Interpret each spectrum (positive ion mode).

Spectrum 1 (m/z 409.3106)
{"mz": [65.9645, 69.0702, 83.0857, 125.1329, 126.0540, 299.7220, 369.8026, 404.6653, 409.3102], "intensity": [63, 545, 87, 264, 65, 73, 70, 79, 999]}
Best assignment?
Best ion formula, uncertain: C28H41O2+. A better scan would help confirm this. (p = 0.88). Eluted at 1307 s.
Ranked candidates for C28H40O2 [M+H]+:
  CC(C)C(C)C=CC(C)C1CC(=O)C2=C3C=CC4CC(=O)CCC4(C)C3CCC21C (in silico): 6%
  CC(C)C(C)C=CC(C)(O)C1CCC2=C3C=CC4=CC(=O)CCC4(C)C3CCC21C: 3%
  C=C(CCC(C)C1C(=O)CC2C3C(=O)C=C4C=CCCC4(C)C3CCC21C)C(C)C: 3%
  Tricholimbrin C, Cc1c2c(cc3c1CCC1(C)C3C(=O)CC1C(C)C=CC(C)C(C)C)CCC(O)C2: 3%
  none of these: 85%

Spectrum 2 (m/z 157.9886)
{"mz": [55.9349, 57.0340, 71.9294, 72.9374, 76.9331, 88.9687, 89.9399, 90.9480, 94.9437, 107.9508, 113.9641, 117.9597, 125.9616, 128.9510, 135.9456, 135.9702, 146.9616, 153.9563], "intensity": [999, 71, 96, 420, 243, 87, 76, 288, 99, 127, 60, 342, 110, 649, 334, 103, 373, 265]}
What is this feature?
Likely inorganic or metal-containing ion. (p = 0.80). Eluted at 1385 s.

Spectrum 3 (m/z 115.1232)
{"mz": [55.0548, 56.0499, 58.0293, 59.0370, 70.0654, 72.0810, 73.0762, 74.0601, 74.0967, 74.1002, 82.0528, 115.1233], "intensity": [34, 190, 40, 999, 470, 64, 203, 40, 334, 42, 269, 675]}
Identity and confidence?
Losses from the precursor: C3H6 to 73.0762, C2H7N to 70.0654, C3H9N to 56.0499. Peaks explained: 74.0967 C4H12N+, 73.0762 C3H9N2+, 72.0810 C4H10N+, 70.0654 C4H8N+, 56.0499 C3H6N+. Ion formula C6H15N2+; adduct and structure open. Eluted at 1298 s.

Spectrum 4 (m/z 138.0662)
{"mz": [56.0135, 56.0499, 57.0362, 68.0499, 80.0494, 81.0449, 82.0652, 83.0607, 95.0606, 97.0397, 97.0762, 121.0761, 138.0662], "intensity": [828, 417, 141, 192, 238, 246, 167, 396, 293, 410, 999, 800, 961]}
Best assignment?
Losses from the precursor: HNCO to 95.0606. Peaks explained: 97.0397 C4H5N2O+, 95.0606 C5H7N2+, 83.0607 C4H7N2+, 81.0449 C4H5N2+, 56.0499 C3H6N+, 56.0135 C2H2NO+. Best ion formula, uncertain: C6H8N3O+. (p = 0.81). Eluted at 1225 s.

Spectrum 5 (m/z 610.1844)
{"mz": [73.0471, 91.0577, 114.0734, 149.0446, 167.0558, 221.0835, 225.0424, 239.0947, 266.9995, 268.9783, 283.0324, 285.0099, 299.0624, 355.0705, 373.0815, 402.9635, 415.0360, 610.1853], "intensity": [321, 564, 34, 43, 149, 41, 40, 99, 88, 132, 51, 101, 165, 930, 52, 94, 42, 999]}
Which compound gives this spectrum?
Likely siloxane background ion. (p = 0.95). Eluted at 1215 s.

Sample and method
Sample origin: Camellia sinensis
Mass spectrometer: Thermo Q-Exactive Focus
Study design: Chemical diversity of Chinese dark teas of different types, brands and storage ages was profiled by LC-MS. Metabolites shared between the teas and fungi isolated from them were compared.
Material: dark tea leaves
Title: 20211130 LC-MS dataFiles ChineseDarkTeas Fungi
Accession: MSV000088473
